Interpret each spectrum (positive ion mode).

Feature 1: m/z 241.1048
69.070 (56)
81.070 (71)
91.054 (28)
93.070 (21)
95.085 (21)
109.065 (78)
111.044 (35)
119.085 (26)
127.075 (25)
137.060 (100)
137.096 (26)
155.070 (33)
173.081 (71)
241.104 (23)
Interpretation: Ion C10H18NaO5+, likely [M+Na]+ of C10H18O5; structure open. This ion alone may not settle the call. Confidence 0.77. RT = 4.4 min.
Assigned peaks: 69.070 C5H9+; 81.070 C6H9+; 91.054 C7H7+; 93.070 C7H9+; 95.085 C7H11+; 109.065 C7H9O+; 111.044 C6H7O2+; 119.085 C9H11+; 127.075 C7H11O2+; 137.060 C8H9O2+; 137.096 C9H13O+; 155.070 C8H11O3+ (C2H7NaO2 lost); 173.081 C8H13O4+ (C2H5NaO lost); 241.104 C10H18NaO5+ (precursor)

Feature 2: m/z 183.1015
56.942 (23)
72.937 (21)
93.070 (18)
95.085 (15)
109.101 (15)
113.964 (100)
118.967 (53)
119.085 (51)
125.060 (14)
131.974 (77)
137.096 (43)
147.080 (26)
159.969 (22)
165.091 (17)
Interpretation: Ion C10H15O3+, likely [M+H]+ of C10H14O3; structure open. Much of the strong signal is not assigned to this ion. RT = 4.2 min

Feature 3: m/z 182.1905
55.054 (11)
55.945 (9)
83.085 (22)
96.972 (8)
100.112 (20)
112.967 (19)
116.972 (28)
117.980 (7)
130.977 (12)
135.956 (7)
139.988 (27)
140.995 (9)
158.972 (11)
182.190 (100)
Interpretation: Composition C12H24N+; not identified further. RT = 4.3 min

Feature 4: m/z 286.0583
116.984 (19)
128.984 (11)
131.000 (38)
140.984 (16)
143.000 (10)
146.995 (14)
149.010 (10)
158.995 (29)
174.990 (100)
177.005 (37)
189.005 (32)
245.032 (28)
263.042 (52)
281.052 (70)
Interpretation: Probably not a sample metabolite as such: nickel adduct ion, NiC11H18NO4+. Confidence 0.62. RT = 4.5 min

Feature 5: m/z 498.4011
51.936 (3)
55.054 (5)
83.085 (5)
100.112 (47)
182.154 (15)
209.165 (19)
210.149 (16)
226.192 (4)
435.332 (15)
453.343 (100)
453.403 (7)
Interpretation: Losses from the precursor: C2H7N to 453.343. Fragments with one fitting formula: 100.112 C6H14N+. RT = 4.3 min

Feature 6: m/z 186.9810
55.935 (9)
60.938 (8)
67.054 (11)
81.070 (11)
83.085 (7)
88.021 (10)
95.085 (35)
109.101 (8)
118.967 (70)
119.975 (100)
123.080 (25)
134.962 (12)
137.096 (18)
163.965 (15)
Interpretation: Likely inorganic or metal-containing ion. This scan alone may not settle the call. Confidence 0.78. RT = 4.2 min

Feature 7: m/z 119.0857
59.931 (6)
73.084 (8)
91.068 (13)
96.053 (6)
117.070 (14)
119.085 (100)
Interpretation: Best ion formula, uncertain: C9H11+. RT = 4.4 min

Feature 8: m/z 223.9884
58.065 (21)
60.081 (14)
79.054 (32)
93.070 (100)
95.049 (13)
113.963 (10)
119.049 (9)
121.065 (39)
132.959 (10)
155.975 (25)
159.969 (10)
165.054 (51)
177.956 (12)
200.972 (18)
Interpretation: Likely inorganic or metal-containing ion. This scan alone may not settle the call. Confidence 0.78. RT = 4.5 min

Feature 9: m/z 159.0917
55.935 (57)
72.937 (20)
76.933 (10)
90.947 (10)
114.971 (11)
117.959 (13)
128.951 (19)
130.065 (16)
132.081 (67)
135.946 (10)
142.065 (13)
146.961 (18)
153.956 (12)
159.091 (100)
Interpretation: Best ion formula, uncertain: C10H11N2+. RT = 4.3 min

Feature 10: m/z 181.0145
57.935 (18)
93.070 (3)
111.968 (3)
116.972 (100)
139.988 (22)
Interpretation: Likely inorganic or metal-containing ion. Confidence 0.80. RT = 4.2 min

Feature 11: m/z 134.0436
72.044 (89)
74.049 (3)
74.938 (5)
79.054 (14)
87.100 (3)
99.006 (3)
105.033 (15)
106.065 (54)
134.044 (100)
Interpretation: Fragments with one fitting formula: 72.044 C3H6NO+. RT = 4.1 min

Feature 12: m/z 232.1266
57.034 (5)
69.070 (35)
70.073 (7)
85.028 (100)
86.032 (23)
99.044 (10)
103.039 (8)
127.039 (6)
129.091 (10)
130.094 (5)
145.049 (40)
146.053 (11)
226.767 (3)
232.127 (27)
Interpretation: Composition C11H19O5+; not identified further. What was isolated is the M+1 isotope of that ion. Confidence 0.96. RT = 3.9 min

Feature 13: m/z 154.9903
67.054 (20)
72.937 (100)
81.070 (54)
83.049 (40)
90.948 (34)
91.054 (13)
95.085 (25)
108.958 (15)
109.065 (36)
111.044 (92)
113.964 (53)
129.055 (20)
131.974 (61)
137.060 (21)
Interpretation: Probably not a sample metabolite as such: iron adduct ion, FeC4H7N2O+. Confidence 0.89. RT = 4.4 min

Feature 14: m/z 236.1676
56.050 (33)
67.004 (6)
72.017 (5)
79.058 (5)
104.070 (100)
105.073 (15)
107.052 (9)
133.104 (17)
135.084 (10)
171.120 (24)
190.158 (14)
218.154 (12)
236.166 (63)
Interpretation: Tentative formulas, best first: C11H26NO2S+, score 0.87. Top candidate: [M+H]+ of C11H25NO2S. Assuming C11H26NO2S+: fragments: 171.120 C10H19S+, 135.084 C6H15OS+, 133.104 C7H17S+, 107.052 C4H11OS+, 104.070 C4H10NO2+, 56.050 C3H6N+. RT = 4.5 min

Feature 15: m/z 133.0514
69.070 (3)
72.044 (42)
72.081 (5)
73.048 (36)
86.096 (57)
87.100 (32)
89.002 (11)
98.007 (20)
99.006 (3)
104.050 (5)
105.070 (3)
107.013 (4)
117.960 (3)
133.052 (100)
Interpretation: Fragments with one fitting formula: 104.050 C7H6N+, 72.081 C4H10N+, 72.044 C3H6NO+, 69.070 C5H9+. RT = 4.0 min

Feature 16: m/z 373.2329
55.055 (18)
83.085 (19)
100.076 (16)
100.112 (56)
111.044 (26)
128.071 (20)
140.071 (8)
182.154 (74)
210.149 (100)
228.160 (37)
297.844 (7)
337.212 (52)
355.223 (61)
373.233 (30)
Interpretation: Likely O=C(O)CCCCC(=O)NCCCCCCNC(=O)CCCCC(=O)O (C18H32N2O6, [M+H]+). Confidence 0.75. RT = 4.1 min.
Structure candidates for C18H32N2O6 [M+H]+, most likely first: O=C(O)CCCCC(=O)NCCCCCCNC(=O)CCCCC(=O)O (0.75); something else (0.25)
Assigned peaks: 55.055 C4H7+; 83.085 C6H11+; 100.076 C5H10NO+; 100.112 C6H14N+; 111.044 C6H7O2+; 128.071 C6H10NO2+; 140.071 C7H10NO2+; 182.154 C11H20NO+; 210.149 C12H20NO2+; 228.160 C12H22NO3+ (*CCCCCCNC(=O)CCCCC(=O)O); 337.212 C18H29N2O4+ (2 H2O lost); 355.223 C18H31N2O5+ (H2O lost); 373.233 C18H33N2O6+ (precursor)

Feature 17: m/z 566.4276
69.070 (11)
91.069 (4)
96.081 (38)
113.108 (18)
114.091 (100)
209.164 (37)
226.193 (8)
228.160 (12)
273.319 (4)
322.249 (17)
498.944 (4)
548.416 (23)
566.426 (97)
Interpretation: Best ion formula, uncertain: C30H56N5O5+. Class: Lactams. Confidence 0.59. RT = 4.4 min.
Structure candidates for C30H55N5O5 [M+H]+, most likely first: O=C1CCCCCNC(=O)CCCCCNC(=O)CCCCCNC(=O)CCCCCNC(=O)CCCCCN1 (0.48); something else (0.52)
Assigned peaks: 69.070 C5H9+; 96.081 C6H10N+; 113.108 C6H13N2+; 114.091 C6H12NO+; 209.164 C12H21N2O+; 228.160 C12H22NO3+; 322.249 C18H32N3O2+; 548.416 C30H54N5O4+ (H2O lost); 566.426 C30H56N5O5+ (precursor)

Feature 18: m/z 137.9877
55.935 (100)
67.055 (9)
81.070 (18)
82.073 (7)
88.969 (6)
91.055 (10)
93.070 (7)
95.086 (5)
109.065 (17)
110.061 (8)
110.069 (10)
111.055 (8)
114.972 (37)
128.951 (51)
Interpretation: Probably not a sample metabolite as such: iron adduct ion, FeC4H6N2+. Confidence 0.89. RT = 4.4 min

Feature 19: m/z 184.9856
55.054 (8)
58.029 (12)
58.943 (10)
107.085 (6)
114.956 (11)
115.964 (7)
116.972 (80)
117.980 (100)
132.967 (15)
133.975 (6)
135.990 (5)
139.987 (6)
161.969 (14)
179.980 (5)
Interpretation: Likely inorganic or metal-containing ion. Confidence 0.80. RT = 4.2 min

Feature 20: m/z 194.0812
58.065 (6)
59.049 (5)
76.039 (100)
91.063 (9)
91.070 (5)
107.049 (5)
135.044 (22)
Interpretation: Likely Phenylacetylglycine, O=C(O)CNC(=O)Cc1ccccc1 (C10H11NO3, [M+H]+). Confidence 0.86. RT = 3.8 min.
Structure candidates for C10H11NO3 [M+H]+, most likely first: Phenylacetylglycine, O=C(O)CNC(=O)Cc1ccccc1 (0.86); something else (0.14)
Assigned peaks: 58.065 C3H8N+; 59.049 C3H7O+; 76.039 C2H6NO2+; 107.049 C7H7O+ (C3H5NO2 lost); 135.044 C8H7O2+ (C2H5NO lost)

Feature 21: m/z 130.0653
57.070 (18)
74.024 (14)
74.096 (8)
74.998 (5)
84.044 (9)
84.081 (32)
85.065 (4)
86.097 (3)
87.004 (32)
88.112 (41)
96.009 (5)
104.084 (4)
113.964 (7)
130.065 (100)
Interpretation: Composition C9H8N+; not identified further. This scan alone may not settle the call. RT = 4.4 min

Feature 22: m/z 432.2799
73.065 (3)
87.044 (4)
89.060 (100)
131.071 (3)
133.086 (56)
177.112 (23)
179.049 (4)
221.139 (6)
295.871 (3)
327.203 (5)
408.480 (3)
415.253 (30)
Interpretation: Likely Nonaethylene glycol, OCCOCCOCCOCCOCCOCCOCCOCCOCCO (C18H38O10, [M+NH4]+). Confidence 0.87. RT = 4.0 min.
Structure candidates for C18H38O10 [M+NH4]+, most likely first: Nonaethylene glycol, OCCOCCOCCOCCOCCOCCOCCOCCOCCO (0.87); something else (0.13)
Assigned peaks: 87.044 C4H7O2+; 89.060 C4H9O2+ (*CCOCCO); 133.086 C6H13O3+ (*CCOCCOCCO); 177.112 C8H17O4+ (*CCOCCOCCOCCO); 221.139 C10H21O5+ (*CCOCCOCCOCCOCCO); 415.253 C18H39O10+ (NH3 lost)

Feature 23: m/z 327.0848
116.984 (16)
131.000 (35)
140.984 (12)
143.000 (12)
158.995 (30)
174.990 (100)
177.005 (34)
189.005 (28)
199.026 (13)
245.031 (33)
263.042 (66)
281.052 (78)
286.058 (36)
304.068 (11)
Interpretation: Probably not a sample metabolite as such: nickel adduct ion, NiC13H21N2O4+. Confidence 0.56. RT = 4.5 min

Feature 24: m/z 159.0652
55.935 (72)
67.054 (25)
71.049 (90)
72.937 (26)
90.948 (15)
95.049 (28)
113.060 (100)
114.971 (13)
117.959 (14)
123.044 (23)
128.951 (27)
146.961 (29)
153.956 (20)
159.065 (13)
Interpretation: Ion C7H11O4+, likely [M+H]+ of C7H10O4; structure open. Confidence 0.83. RT = 4.1 min.
Assigned peaks: 67.054 C5H7+ (C2H4O4 lost); 71.049 C4H7O+ (C3H4O3 lost); 95.049 C6H7O+ (CH2O2 + H2O lost); 113.060 C6H9O2+ (CH2O2 lost); 123.044 C7H7O2+ (2 H2O lost); 159.065 C7H11O4+ (precursor)

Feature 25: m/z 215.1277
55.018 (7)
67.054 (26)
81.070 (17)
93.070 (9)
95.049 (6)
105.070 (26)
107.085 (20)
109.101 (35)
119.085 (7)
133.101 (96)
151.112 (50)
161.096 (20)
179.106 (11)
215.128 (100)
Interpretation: A weak lead: FA 11:2;O2, C11H18O4, [M+H]+. Confidence 0.59. RT = 4.2 min.
Assigned peaks: 55.018 C3H3O+; 67.054 C5H7+; 81.070 C6H9+; 93.070 C7H9+; 95.049 C6H7O+; 105.070 C8H9+; 107.085 C8H11+; 109.101 C8H13+; 119.085 C9H11+ (C2H8O4 lost); 133.101 C10H13+ (CH6O4 lost); 151.112 C10H15O+ (CH2O2 + H2O lost); 161.096 C11H13O+ (3 H2O lost); 179.106 C11H15O2+ (2 H2O lost); 215.128 C11H19O4+ (precursor)

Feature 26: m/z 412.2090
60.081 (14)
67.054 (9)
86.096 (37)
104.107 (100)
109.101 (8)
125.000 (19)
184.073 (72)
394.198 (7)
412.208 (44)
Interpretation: A weak lead: LPC 9:1;O, C17H34NO8P, [M+H]+. Confidence 0.76. RT = 4.1 min.
Assigned peaks: 60.081 C3H10N+; 67.054 C5H7+; 86.096 C5H12N+; 104.107 C5H14NO+; 109.101 C8H13+; 125.000 C2H6O4P+; 184.073 C5H15NO4P+; 394.198 C17H33NO7P+ (H2O lost); 412.208 C17H35NO8P+ (precursor)

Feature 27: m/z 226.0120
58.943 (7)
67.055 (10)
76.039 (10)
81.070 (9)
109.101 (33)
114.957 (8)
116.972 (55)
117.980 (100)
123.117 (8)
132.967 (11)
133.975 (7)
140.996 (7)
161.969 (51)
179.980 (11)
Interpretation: Likely inorganic or metal-containing ion. This scan alone may not settle the call. Confidence 0.78. RT = 4.3 min

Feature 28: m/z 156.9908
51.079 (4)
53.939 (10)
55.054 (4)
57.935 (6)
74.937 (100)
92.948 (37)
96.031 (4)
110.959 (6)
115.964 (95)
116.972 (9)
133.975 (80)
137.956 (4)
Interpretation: Likely inorganic or metal-containing ion. Confidence 0.80. RT = 4.5 min

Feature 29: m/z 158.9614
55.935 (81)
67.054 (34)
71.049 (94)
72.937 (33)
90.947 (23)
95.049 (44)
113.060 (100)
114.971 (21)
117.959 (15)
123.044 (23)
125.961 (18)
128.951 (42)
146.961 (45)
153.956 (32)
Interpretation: Likely inorganic or metal-containing ion. Confidence 0.80. RT = 4.1 min

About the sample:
Sample origin: Mus musculus
Acquired on: Q Exactive
This injection: extract: 70% methanol; material: blood serum
Title: BAAT knockout mouse metabolome
Accession: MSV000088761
